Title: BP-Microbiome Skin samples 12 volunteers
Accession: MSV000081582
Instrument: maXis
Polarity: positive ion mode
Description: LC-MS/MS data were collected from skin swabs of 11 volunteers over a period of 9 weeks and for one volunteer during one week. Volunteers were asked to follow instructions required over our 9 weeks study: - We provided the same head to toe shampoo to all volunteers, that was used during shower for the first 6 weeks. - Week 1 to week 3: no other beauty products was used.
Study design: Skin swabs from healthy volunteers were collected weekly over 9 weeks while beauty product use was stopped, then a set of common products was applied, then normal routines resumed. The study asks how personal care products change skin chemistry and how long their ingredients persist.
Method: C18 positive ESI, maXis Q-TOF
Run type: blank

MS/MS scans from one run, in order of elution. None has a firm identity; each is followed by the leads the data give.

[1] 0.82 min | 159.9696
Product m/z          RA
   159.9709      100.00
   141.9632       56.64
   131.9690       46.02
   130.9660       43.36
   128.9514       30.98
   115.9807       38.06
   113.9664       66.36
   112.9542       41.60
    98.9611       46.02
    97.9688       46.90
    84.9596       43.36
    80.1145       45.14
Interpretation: Best ion formula, uncertain: C4H2NO4S+. This scan alone may not settle the call.

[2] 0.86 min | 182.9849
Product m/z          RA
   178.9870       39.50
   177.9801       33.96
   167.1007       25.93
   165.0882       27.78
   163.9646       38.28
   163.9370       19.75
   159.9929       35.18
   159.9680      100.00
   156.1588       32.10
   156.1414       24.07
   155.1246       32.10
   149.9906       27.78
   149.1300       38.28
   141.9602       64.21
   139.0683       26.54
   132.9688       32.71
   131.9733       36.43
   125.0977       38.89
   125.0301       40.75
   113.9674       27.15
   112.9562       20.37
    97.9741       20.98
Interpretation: Likely inorganic or metal-containing ion. This scan alone may not settle the call.

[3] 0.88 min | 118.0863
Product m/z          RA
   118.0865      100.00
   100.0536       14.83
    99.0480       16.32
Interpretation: Best ion formula, uncertain: C5H12NO2+. This scan alone may not settle the call.

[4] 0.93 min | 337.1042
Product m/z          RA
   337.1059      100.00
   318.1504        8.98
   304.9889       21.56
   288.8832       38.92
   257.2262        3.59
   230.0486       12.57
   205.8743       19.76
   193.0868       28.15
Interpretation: The ion is C18H18NaO5+. Another ion of the same compound would help confirm this.

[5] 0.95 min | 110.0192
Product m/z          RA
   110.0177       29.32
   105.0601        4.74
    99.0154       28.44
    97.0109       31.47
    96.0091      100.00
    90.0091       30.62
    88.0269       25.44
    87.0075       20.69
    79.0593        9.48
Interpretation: Formula: undetermined. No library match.

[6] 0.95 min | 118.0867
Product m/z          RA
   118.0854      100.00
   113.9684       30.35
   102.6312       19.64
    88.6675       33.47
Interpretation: Best ion formula, uncertain: C5H12NO2+. This scan alone may not settle the call.

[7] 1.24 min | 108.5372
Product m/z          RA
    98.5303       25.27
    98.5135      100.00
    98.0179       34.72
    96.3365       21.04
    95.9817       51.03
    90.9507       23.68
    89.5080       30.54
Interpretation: Likely inorganic or metal-containing ion. This scan alone may not settle the call.

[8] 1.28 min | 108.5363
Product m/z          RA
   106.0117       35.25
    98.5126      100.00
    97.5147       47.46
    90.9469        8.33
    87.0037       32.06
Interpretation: Likely inorganic or metal-containing ion. This scan alone may not settle the call.

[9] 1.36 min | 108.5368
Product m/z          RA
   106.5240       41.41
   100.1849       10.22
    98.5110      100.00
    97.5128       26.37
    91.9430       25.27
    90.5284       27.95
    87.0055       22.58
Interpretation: Likely inorganic or metal-containing ion. This scan alone may not settle the call.

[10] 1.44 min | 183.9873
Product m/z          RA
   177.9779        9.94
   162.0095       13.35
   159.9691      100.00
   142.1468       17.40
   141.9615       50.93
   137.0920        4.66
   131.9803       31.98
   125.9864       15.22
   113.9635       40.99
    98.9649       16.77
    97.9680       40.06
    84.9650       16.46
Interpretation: Likely inorganic or metal-containing ion.

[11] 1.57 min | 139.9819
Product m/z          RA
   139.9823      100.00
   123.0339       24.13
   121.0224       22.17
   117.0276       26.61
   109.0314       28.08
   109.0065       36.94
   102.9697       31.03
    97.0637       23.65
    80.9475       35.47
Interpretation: Likely inorganic or metal-containing ion. This scan alone may not settle the call.

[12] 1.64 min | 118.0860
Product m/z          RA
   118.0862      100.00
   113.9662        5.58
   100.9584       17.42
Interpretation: The ion is C5H12NO2+.

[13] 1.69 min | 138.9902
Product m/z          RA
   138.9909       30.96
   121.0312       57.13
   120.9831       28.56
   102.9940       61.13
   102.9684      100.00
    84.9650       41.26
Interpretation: Likely inorganic or metal-containing ion. This scan alone may not settle the call.

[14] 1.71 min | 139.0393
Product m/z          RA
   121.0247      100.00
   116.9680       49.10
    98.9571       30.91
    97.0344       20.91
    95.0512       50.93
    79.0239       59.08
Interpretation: Best ion formula, uncertain: C7H7O3+. This scan alone may not settle the call. Some main peaks are unassigned, so the spectrum may be mixed.

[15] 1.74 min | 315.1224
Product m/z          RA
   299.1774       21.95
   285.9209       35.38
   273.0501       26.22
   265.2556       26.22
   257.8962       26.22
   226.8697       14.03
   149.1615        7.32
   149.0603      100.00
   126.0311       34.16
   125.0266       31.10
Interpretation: Best ion formula, uncertain: C18H19O5+. Some main peaks are unassigned, so the spectrum may be mixed.

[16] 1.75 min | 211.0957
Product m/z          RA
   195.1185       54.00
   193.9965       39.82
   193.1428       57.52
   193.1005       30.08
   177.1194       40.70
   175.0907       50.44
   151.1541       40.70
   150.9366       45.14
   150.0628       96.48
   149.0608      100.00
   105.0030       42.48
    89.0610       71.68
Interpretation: Best ion formula, uncertain: C11H15O4+. This scan alone may not settle the call. Some main peaks are unassigned, so the spectrum may be mixed.

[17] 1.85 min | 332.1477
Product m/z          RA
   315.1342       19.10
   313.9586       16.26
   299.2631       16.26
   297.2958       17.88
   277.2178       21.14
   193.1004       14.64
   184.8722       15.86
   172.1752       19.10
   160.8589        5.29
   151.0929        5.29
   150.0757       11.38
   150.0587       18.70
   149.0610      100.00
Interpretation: Best ion formula, uncertain: C18H22NO5+. This scan alone may not settle the call.

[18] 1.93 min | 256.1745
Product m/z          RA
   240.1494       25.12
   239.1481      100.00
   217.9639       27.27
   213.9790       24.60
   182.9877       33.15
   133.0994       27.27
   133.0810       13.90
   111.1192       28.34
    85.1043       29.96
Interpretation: The ion is C10H26NO6+. This scan alone may not settle the call. Some main peaks are unassigned, so the spectrum may be mixed.

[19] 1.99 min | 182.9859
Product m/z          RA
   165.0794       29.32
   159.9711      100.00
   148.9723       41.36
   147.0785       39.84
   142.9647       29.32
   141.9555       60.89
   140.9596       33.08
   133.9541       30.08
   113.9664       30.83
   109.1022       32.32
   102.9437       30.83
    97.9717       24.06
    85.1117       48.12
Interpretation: Likely inorganic or metal-containing ion. This scan alone may not settle the call.

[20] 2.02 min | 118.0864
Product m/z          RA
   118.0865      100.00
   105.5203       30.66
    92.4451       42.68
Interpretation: Best ion formula, uncertain: C5H12NO2+. This scan alone may not settle the call.

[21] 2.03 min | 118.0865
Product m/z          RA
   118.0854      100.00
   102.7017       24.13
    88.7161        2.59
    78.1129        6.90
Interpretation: Best ion formula, uncertain: C5H12NO2+. This scan alone may not settle the call.

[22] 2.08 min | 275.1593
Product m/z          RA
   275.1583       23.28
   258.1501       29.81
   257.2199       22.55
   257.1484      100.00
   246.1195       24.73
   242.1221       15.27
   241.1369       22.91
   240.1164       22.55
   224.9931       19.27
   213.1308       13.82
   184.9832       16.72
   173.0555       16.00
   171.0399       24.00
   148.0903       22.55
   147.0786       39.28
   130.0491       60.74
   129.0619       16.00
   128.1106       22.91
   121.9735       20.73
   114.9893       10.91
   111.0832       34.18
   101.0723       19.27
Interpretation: Best ion formula, uncertain: C12H23N2O5+. This scan alone may not settle the call. Some main peaks are unassigned, so the spectrum may be mixed.
